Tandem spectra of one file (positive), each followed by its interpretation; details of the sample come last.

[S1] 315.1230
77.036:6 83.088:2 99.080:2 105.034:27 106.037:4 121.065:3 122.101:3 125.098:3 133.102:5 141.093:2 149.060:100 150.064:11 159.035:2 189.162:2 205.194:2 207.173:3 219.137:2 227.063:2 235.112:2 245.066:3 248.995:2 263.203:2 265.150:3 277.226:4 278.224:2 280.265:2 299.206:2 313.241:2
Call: Tentatively Diethylene glycol dibenzoate, O=C(OCCOCCOC(=O)c1ccccc1)c1ccccc1 or a related isomer (C18H18O5, [M+H]+). This scan alone may not settle the call. RT 4.3 min.
Chance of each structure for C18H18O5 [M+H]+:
0.39 Diethylene glycol dibenzoate, O=C(OCCOCCOC(=O)c1ccccc1)c1ccccc1
0.61 other

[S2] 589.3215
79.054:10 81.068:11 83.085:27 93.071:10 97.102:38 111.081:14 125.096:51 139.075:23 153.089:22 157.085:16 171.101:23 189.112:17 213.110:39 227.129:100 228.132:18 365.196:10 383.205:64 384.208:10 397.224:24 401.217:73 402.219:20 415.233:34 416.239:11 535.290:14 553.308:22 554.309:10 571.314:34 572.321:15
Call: Mass differences fit 3 H2O to 535.290. Fragments: 571.314 C29H47O11+, 415.233 C21H35O8+, 401.217 C20H33O8+, 383.205 C20H31O7+, 125.096 C8H13O+, 97.102 C7H13+. Ion formula C29H49O12+; adduct and structure open. RT 4.3 min.

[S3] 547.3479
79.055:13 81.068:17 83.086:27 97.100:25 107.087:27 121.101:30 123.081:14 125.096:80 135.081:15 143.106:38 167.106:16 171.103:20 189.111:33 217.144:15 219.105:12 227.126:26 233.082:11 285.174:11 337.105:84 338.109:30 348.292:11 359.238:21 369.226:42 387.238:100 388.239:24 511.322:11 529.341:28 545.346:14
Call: Tentative composition C28H51O10+. RT 4.3 min.
Chance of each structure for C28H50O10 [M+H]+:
0.21 3-O-Mycarosylerythronolide B, CCC1OC(=O)C(C)C(OC2CC(C)(O)C(O)C(C)O2)C(C)C(O)C(C)(O)CC(C)C(=O)C(C)C(O)C1C
0.04 3-O-(alpha-oleandrosyl)erythronolide B, CCC1OC(=O)C(C)C(OC2CC(OC)C(O)C(C)O2)C(C)C(O)C(C)(O)CC(C)C(=O)C(C)C(O)C1C
0.75 other

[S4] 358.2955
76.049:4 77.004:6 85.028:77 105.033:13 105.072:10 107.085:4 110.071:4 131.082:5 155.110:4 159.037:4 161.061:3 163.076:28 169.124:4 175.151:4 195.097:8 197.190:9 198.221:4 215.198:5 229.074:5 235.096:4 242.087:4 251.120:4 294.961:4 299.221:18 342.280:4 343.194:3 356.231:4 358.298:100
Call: Mass differences fit C3H9N to 299.221. Ranked ion formulas (unconfirmed): C20H40NO4+ (score 0.53, explains 36%). If C20H40NO4+: fragments: 299.221 C17H31O4+, 197.190 C13H25O+, 163.076 C10H11O2+, 105.033 C7H5O+, 85.028 C4H5O2+. RT 4.4 min.

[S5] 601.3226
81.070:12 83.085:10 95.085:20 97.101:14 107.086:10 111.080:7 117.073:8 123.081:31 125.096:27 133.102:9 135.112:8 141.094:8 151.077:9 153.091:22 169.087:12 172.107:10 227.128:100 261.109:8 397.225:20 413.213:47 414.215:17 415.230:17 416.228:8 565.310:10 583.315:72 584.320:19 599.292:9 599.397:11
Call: Small ions: 169.087 C9H13O3+, 133.102 C10H13+, 125.096 C8H13O+, 107.086 C8H11+, 97.101 C7H13+, 81.070 C6H9+. Ranked ion formulas (unconfirmed): C31H45N4O8+ (score 0.08, explains 72%). RT 4.4 min.

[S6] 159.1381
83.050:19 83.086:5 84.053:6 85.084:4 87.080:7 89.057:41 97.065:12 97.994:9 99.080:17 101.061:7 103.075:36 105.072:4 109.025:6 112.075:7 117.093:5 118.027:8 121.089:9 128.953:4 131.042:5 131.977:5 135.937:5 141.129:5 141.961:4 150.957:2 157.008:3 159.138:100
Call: Mass differences fit C4H8 to 103.075. Likely formula C9H18O2 ([M+H]+, ion C9H19O2+). RT 4.4 min.

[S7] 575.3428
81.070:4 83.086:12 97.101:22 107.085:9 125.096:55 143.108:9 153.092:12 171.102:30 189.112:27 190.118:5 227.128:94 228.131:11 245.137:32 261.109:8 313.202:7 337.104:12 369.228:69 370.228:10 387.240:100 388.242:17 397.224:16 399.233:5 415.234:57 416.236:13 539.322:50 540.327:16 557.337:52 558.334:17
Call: Mass differences fit 2 H2O to 539.322. Ion formula C29H51O11+; adduct and structure open. RT 4.4 min.

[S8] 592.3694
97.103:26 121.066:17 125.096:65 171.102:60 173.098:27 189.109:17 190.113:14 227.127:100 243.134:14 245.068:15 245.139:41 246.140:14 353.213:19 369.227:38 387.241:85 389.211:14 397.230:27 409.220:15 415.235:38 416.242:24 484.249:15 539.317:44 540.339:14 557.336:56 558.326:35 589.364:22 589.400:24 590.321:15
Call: Ion formula C29H54NO11+; adduct and structure open. This scan alone may not settle the call. RT 4.4 min.

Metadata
Organism or sample type: Homo sapiens
Mass spectrometer: maXis
Material: stool
Recent antibiotic use: <1 week
Extract: ethanol extraction
Study: CMI - UVA Fecal Metabolomics 10.11.2018
Accession: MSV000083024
